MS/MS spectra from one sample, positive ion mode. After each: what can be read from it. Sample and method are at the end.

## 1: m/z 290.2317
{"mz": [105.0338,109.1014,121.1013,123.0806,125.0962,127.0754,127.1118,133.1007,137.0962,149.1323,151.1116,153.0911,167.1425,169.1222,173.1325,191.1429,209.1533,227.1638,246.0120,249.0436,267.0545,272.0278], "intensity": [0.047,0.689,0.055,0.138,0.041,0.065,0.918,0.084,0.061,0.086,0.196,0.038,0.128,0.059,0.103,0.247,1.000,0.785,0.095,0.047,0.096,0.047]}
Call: By mass alone: 127.1118 C8H15O+. No formula scored well. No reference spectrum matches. tR 2.5 min.

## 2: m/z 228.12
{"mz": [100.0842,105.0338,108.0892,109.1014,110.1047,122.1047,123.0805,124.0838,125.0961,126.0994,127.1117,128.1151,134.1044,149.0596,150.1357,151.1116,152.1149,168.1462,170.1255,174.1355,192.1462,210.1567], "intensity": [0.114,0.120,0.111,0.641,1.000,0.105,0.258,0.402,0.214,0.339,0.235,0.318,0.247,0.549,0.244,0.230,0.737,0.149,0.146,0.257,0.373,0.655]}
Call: By mass alone: 127.1117 C8H15O+. No formula scored well. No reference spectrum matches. tR 2.6 min.

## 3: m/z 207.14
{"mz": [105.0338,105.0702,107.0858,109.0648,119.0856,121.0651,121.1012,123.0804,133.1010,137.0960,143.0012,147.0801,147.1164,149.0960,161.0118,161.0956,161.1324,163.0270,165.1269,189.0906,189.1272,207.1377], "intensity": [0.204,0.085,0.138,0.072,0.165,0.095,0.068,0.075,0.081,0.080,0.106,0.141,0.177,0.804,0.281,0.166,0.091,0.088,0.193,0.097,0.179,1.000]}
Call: By mass alone: 121.0651 C8H9O+, 119.0856 C9H11+, 109.0648 C7H9O+, 107.0858 C8H11+, 105.0702 C8H9+. No formula scored well. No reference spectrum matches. tR 2.6 min.

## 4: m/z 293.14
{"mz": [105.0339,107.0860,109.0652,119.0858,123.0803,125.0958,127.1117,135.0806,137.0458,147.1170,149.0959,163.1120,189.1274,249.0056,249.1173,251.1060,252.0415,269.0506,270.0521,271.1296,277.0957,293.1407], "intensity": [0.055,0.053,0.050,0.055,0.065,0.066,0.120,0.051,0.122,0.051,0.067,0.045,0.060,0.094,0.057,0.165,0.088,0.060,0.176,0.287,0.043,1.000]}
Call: By mass alone: 163.1120 C11H15O+, 149.0959 C10H13O+, 147.1170 C11H15+, 137.0458 C5H5N4O+, 135.0806 C9H11O+, 127.1117 C8H15O+, 125.0958 C8H13O+, 123.0803 C8H11O+, 119.0858 C9H11+, 109.0652 C7H9O+, 107.0860 C8H11+. No formula scored well. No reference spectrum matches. tR 2.6 min.

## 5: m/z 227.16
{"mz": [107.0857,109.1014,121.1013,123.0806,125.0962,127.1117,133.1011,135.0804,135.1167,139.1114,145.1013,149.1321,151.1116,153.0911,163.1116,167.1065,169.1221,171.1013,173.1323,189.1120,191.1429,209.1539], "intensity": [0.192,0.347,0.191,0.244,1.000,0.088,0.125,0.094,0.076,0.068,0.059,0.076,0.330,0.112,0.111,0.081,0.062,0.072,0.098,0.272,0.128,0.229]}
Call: No formula scored well. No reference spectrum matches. tR 2.6 min.

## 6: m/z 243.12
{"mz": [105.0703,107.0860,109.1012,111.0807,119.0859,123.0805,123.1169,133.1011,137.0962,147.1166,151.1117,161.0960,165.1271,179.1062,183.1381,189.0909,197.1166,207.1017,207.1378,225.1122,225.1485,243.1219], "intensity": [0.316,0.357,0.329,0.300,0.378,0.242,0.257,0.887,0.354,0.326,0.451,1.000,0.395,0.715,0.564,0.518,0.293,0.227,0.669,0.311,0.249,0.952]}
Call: By mass alone: 133.1011 C10H13+, 119.0859 C9H11+, 107.0860 C8H11+, 105.0703 C8H9+. No formula scored well. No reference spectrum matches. tR 2.6 min.

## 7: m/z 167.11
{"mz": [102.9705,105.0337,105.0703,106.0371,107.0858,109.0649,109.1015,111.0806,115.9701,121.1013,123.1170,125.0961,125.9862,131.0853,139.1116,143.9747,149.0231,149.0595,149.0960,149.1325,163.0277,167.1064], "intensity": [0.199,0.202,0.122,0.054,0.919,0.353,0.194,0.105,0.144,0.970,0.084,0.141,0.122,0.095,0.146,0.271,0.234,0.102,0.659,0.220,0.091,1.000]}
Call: No formula scored well. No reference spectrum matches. tR 2.6 min.

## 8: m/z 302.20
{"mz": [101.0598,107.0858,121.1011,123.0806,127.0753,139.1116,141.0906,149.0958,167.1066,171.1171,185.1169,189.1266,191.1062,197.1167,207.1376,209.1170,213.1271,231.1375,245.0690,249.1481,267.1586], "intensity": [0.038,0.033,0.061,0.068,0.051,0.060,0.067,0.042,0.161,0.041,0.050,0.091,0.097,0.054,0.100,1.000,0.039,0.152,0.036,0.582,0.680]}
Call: By mass alone: 139.1116 C9H15O+, 123.0806 C8H11O+. No formula scored well. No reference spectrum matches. tR 2.6 min.

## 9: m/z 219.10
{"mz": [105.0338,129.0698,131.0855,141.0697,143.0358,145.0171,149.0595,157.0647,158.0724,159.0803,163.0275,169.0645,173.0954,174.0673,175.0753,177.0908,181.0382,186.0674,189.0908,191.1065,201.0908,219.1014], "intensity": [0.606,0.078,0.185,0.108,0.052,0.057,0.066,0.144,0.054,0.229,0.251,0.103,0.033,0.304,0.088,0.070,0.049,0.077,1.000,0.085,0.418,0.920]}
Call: By mass alone: 141.0697 C11H9+, 131.0855 C10H11+, 129.0698 C10H9+. No formula scored well. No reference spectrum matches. tR 2.7 min.

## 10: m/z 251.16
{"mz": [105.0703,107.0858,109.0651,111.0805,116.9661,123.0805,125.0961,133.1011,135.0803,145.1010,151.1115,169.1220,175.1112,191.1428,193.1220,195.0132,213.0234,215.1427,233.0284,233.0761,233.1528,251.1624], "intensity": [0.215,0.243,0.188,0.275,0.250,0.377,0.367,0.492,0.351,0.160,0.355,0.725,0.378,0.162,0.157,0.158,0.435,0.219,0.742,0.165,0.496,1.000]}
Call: By mass alone: 169.1220 C10H17O2+, 125.0961 C8H13O+, 111.0805 C7H11O+, 105.0703 C8H9+. No formula scored well. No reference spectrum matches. tR 2.7 min.

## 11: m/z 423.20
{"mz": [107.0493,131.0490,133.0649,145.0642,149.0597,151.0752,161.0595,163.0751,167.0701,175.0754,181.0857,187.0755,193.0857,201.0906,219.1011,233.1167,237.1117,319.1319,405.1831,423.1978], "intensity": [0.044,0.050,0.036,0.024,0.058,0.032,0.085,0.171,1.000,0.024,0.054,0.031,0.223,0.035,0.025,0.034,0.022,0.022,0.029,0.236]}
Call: No formula scored well. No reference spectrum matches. tR 2.7 min.

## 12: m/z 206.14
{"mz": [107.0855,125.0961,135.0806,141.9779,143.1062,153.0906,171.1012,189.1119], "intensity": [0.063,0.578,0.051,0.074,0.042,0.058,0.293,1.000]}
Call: By mass alone: 135.0806 C9H11O+. No formula scored well. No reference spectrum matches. tR 2.7 min.

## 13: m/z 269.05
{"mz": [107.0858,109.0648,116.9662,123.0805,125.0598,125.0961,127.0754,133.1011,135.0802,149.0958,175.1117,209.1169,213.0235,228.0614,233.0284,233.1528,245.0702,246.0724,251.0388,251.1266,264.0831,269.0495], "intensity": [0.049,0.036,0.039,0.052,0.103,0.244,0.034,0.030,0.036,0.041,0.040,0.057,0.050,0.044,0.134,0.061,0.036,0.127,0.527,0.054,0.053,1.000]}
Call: By mass alone: 107.0858 C8H11+. No formula scored well. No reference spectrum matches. tR 2.7 min.

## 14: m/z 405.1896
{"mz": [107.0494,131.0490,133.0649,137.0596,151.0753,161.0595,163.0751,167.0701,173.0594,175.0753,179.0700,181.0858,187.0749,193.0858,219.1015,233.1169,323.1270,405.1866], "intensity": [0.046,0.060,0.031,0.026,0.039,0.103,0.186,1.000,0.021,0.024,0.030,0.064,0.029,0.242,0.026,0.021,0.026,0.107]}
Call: No formula scored well. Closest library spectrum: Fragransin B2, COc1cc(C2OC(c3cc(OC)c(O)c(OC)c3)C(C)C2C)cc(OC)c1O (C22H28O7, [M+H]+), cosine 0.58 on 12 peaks; too weak to name it. tR 2.7 min.

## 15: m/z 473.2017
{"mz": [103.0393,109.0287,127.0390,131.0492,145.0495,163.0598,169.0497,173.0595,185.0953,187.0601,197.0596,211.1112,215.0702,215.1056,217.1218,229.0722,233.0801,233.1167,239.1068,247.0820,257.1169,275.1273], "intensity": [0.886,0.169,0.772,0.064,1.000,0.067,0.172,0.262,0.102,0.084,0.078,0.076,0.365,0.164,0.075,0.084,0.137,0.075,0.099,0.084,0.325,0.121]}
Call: By mass alone: 169.0497 C8H9O4+, 145.0495 C6H9O4+, 127.0390 C6H7O3+, 109.0287 C6H5O2+, 103.0393 C4H7O3+. No formula scored well. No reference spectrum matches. tR 2.7 min.

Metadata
Listed for the study as a whole: Homo sapiens, Felis catus
Instrument: qExactive
Study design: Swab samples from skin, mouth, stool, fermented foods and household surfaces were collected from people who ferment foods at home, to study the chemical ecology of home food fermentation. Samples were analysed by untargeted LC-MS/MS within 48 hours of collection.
Extract: 70% methanol swab extract
Method: C18 reversed phase, positive mode, QExactive, data-dependent MS/MS
Dataset: Fermentation Festival Samples GNPS
Tags: Fermentation
